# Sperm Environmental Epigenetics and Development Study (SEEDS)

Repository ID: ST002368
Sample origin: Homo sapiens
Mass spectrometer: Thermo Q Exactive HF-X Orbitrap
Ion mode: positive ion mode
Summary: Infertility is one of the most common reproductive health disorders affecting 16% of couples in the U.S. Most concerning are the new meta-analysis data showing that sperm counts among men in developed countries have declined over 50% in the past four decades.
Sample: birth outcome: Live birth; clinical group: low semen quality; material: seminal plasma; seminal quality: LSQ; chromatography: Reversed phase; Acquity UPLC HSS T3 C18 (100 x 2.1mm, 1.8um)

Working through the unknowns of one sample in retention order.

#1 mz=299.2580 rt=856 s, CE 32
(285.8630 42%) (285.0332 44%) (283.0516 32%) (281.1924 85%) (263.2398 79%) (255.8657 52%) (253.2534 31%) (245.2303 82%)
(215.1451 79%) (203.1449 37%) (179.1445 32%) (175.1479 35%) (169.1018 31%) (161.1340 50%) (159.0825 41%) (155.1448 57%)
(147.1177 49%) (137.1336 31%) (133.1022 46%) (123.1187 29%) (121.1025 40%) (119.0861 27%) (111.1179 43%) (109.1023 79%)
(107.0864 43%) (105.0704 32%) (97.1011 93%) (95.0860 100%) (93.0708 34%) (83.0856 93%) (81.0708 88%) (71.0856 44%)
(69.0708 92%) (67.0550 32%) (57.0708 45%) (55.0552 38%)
The ion is C18H35O3+.

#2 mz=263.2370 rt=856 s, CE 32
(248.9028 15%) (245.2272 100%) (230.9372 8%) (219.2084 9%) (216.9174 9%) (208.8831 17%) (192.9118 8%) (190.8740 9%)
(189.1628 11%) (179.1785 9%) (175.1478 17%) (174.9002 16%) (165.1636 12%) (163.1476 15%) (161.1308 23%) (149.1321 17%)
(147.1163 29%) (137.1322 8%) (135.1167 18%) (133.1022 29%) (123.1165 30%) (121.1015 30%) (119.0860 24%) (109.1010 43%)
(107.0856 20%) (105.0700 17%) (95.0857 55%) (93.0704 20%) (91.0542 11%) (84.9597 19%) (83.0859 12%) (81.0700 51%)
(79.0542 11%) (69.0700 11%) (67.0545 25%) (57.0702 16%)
Losses from the precursor: H2O to 245.2272. Ranked ion formulas (unconfirmed): C18H31O+ 0.97. Assuming C18H31O+: assigned ions: 245.2272 C18H29+, 175.1478 C13H19+, 165.1636 C12H21+, 163.1476 C12H19+, 149.1321 C11H17+, 147.1163 C11H15+, 137.1322 C10H17+, 135.1167 C10H15+, 133.1022 C10H13+, 123.1165 C9H15+, 121.1015 C9H13+, 119.0860 C9H11+, 109.1010 C8H13+, 107.0856 C8H11+, 105.0700 C8H9+, 95.0857 C7H11+, 93.0704 C7H9+, 91.0542 C7H7+, 83.0859 C6H11+, 81.0700 C6H9+, 79.0542 C6H7+, 69.0700 C5H9+, 67.0545 C5H7+, 57.0702 C4H9+.

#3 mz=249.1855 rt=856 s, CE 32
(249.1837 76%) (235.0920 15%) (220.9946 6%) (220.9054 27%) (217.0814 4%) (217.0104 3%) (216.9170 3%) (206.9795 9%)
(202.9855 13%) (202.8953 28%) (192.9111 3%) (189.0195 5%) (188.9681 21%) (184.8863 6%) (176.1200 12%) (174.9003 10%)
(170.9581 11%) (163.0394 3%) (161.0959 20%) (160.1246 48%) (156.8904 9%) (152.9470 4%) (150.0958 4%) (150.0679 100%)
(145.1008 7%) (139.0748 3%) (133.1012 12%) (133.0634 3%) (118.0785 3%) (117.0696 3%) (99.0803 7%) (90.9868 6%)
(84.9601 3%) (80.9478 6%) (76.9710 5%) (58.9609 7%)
Ion formula probably C16H25O2+. This scan alone may not settle the call. The spectrum may be mixed.
Annotated peaks: 99.0803: C6H11O+ | 133.1012: C10H13+ | 145.1008: C11H13+ | 150.0679: C9H10O2+• | 160.1246: C12H16+• | 161.0959: C11H13O+ (C5H12O lost) | 176.1200: C12H16O+• | 249.1837: C16H25O2+ precursor

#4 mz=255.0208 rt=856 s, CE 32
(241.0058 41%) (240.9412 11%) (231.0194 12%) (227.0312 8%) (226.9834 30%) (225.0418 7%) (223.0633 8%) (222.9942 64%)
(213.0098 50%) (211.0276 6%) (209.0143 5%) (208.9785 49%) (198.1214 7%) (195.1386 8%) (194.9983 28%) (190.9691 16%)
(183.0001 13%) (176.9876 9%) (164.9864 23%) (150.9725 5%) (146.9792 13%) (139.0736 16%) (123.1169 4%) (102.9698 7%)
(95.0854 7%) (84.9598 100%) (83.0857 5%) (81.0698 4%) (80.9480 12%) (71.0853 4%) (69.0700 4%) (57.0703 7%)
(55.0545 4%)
Reads as calcium adduct ion (CaC6H15O6S+). The spectrum may be mixed.

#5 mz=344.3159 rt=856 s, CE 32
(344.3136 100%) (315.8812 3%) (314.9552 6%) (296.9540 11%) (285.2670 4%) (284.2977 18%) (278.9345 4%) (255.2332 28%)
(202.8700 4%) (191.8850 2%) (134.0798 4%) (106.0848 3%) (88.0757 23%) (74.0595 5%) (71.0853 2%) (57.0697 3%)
Fragments with one fitting formula: 88.0757 C4H10NO+, 71.0853 C5H11+, 57.0697 C4H9+.

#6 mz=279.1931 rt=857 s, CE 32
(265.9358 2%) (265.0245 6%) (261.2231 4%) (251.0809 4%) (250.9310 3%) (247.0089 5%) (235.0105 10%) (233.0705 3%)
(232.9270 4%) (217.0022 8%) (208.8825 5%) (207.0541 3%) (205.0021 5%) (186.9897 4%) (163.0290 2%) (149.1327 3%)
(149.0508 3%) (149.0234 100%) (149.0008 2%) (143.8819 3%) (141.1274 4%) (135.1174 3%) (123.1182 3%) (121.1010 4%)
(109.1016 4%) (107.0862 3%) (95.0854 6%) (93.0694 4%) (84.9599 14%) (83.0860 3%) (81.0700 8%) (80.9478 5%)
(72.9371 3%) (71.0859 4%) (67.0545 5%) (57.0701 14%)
The ion is C15H28NaO3+. Another ion of the same compound would help confirm this. The spectrum may be mixed.

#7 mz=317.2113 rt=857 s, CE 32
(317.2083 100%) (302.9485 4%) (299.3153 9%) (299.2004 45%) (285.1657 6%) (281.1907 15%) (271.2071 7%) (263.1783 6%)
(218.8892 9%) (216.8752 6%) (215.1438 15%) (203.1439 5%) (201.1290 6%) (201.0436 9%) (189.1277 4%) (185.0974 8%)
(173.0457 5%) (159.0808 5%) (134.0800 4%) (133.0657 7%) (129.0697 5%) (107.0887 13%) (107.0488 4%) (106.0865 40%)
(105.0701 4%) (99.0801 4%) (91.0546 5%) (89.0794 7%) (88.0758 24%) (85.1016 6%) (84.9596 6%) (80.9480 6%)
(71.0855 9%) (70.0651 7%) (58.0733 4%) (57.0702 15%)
Losses from the precursor: H2O to 299.2004, 2 H2O to 281.1907. Fragments with one fitting formula: 129.0697 C10H9+, 107.0488 C7H7O+, 106.0865 C4H12NO2+, 105.0701 C8H9+, 99.0801 C6H11O+, 91.0546 C7H7+, 88.0758 C4H10NO+, 85.1016 C6H13+, 71.0855 C5H11+, 70.0651 C4H8N+, 57.0702 C4H9+. Commonly read as 70.0651 (proline immonium), though other structures fit. The spectrum may be mixed.

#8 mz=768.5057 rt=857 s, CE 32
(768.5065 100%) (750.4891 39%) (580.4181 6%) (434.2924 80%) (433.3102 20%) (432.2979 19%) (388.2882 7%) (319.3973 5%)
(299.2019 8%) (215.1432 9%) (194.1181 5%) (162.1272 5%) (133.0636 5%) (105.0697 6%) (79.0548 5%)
Fragments with one fitting formula: 105.0697 C8H9+, 79.0548 C6H7+.

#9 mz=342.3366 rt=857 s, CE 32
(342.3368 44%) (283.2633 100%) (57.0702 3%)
[M]+ of C21H44NO2; a weak lead is hexadecanoylcholine, CCCCCCCCCCCCCCCC(=O)OCC[N+](C)(C)C or something close to it.
Structure candidates for C21H44NO2 [M]+, most likely first: hexadecanoylcholine, CCCCCCCCCCCCCCCC(=O)OCC[N+](C)(C)C (0.42) | none of these (0.58)
Annotated peaks: 283.2633: C18H35O2+ (C3H9N lost) | 342.3368: C21H44NO2+ precursor

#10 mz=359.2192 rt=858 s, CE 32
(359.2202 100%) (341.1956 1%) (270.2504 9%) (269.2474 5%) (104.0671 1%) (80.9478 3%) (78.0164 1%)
Ion formula probably C20H32NaO4+. This scan alone may not settle the call.

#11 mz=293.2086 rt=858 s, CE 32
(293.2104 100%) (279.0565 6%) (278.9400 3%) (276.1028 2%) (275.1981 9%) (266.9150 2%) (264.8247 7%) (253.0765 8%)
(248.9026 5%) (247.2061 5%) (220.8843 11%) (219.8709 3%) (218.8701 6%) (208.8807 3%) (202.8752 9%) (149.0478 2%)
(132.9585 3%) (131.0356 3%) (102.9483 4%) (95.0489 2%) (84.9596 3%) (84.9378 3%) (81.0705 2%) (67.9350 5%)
Likely inorganic or metal-containing ion. This scan alone may not settle the call.

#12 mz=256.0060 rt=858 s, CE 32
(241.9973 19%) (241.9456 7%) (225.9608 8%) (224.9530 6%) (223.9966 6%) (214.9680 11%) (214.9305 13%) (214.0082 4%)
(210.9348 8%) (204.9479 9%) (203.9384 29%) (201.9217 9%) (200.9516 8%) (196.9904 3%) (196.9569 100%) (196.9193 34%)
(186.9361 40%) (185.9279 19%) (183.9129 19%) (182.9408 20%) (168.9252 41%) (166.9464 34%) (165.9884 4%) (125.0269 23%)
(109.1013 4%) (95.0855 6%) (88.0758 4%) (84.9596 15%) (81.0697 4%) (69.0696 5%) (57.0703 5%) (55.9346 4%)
Likely inorganic or metal-containing ion.

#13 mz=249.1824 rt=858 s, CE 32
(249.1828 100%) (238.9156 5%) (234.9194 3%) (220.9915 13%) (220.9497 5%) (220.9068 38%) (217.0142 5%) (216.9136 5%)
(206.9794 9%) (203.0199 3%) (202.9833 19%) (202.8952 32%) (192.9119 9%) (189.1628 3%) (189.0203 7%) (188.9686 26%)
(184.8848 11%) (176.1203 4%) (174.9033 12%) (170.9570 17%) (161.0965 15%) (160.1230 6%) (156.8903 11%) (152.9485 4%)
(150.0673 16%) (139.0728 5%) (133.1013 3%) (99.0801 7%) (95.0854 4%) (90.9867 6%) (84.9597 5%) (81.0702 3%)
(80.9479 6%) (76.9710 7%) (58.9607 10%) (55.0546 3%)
Likely inorganic or metal-containing ion. May be an in-source fragment. The spectrum may be mixed.

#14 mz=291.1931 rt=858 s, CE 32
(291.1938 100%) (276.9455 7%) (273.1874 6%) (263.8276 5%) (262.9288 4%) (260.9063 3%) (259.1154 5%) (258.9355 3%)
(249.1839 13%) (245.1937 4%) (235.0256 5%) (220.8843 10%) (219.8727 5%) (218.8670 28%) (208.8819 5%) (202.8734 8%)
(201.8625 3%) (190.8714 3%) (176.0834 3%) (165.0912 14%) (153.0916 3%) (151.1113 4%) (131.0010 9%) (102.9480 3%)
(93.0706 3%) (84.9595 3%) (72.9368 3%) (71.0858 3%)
The ion is C16H28NaO3+. Another ion of the same compound would help confirm this. The spectrum may be mixed.

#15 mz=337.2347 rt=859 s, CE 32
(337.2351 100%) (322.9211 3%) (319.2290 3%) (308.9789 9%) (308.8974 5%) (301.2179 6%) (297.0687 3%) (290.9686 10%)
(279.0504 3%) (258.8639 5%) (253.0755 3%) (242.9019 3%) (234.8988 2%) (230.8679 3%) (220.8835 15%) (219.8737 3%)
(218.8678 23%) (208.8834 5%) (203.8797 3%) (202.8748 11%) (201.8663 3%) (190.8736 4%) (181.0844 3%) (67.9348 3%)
Ion formula probably C18H34NaO4+. Another ion of the same compound would help confirm this. The spectrum may be mixed.

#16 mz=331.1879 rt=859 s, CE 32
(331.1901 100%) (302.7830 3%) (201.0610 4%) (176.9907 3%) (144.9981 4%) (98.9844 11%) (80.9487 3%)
The ion is C18H28NaO4+. This scan alone may not settle the call.
